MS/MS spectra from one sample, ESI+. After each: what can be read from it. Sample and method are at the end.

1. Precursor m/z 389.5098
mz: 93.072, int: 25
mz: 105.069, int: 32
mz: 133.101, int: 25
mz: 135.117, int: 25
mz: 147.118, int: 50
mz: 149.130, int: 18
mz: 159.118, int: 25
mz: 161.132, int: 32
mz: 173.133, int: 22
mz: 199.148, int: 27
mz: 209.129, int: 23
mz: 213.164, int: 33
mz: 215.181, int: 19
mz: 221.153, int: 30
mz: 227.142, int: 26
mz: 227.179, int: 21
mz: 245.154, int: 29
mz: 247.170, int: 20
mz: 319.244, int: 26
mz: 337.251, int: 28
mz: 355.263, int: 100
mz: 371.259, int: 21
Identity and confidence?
By mass alone: 173.133 C13H17+, 159.118 C12H15+, 147.118 C11H15+, 135.117 C10H15+, 133.101 C10H13+. No formula scored well. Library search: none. RT 295 s.

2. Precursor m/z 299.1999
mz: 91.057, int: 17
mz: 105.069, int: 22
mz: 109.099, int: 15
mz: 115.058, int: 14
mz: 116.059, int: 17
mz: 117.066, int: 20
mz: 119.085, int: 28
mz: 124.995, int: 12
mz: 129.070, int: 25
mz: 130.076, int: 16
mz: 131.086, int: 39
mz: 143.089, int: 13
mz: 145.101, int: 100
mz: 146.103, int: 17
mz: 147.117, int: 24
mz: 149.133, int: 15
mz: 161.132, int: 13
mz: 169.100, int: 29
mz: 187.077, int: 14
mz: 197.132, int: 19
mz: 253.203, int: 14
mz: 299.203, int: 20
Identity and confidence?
Composition C20H27O2+; not identified further. RT 349 s.

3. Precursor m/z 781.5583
mz: 109.066, int: 5 [C7H9O+]
mz: 110.105, int: 4
mz: 131.093, int: 6
mz: 159.114, int: 6
mz: 161.134, int: 6
mz: 171.115, int: 4
mz: 175.148, int: 5 [C13H19+]
mz: 221.152, int: 5 [C14H21O2+]
mz: 279.225, int: 5
mz: 318.975, int: 4
mz: 337.252, int: 53 [C24H33O+]
mz: 338.256, int: 12
mz: 339.254, int: 7
mz: 355.263, int: 100 [C24H35O2+]
mz: 356.265, int: 25
mz: 357.274, int: 16
mz: 371.262, int: 7
mz: 373.269, int: 23
mz: 374.279, int: 7
mz: 391.279, int: 6
mz: 561.154, int: 5
mz: 686.008, int: 5
Identity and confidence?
Composition C48H77O8+; not identified further. A better scan would help confirm this. RT 351 s.

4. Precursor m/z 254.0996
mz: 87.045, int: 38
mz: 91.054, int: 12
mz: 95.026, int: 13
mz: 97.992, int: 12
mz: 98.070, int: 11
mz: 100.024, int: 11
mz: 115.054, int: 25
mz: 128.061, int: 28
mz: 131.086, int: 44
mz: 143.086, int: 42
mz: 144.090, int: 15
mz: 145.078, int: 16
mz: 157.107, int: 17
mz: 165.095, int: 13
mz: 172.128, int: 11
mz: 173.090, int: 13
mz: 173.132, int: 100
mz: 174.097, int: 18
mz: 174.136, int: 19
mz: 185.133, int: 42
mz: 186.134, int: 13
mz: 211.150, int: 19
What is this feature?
By mass alone: 143.086 C11H11+, 91.054 C7H7+, 87.045 C4H7O2+. No formula scored well. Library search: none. RT 449 s.

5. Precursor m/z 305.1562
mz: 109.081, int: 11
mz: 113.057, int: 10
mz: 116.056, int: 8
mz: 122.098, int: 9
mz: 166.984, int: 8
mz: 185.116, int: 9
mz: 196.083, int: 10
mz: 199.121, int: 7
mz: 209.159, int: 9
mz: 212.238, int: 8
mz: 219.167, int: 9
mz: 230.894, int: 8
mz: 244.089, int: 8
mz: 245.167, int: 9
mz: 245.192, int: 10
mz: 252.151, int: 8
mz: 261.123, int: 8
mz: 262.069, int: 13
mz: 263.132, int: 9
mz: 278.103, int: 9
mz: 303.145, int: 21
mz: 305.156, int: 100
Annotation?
By mass alone: 122.098 C8H12N+. No formula scored well. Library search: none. RT 577 s.

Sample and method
The study covers: Homo sapiens, Rattus norvegicus
Mass spectrometer: maXis
Preparation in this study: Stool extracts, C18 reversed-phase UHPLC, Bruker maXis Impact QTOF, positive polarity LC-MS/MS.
Material: stool
Method: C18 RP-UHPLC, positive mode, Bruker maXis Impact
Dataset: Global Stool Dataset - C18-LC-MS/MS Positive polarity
